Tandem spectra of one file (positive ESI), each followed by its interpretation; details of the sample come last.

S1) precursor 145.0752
less abundant [10 to 30%]: 62.014, 52.030, 74.014, 76.026, 63.021, 50.015, 77.039 [C6H5+ (loss of C3H4N2)], 129.061 | abundant [over 30%]: 51.022 [C4H3+ (loss of C5H6N2)], 75.021
What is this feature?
Likely formula C9H8N2 ([M+H]+, ion C9H9N2+). Estimated probability 0.90. Retention 101 s.

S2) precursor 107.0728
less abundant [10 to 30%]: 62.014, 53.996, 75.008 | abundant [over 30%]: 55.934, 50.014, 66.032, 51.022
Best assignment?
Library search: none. No confident formula. Precursor loses C2H7N to 62.014. Retention 99 s.

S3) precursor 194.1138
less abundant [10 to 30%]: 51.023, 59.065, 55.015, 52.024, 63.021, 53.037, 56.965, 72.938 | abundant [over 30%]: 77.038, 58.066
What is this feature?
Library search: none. No confident formula. Low-mass fragments fit 58.066 C3H8N+. Retention 15 s.

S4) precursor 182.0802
less abundant [10 to 30%]: 64.034, 110.059 [C6H8NO+ (loss of C3H4O2)], 102.045, 74.014 | abundant [over 30%]: 77.040 [C6H5+], 89.039 [C7H5+ (loss of C2H7NO3)], 51.022 [C4H3+], 63.021 [C5H3+], 101.035, 65.039 [C5H5+]
Annotation?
Likely formula C9H11NO3 ([M+H]+, ion C9H12NO3+). Estimated probability 0.84. Retention 107 s.

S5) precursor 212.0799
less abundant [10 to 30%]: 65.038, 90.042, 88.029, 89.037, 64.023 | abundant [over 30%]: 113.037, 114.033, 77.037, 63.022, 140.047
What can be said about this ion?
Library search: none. Ranked ion formulas (unconfirmed): C12H10N3O+ (57% of fragment height). Retention 109 s.

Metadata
Organism or sample type: Antarctic bacteria
Mass spectrometer: Agilent QTOF
Preparation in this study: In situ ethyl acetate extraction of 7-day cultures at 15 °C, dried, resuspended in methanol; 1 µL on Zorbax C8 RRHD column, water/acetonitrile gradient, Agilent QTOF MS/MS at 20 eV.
Medium: M2
Data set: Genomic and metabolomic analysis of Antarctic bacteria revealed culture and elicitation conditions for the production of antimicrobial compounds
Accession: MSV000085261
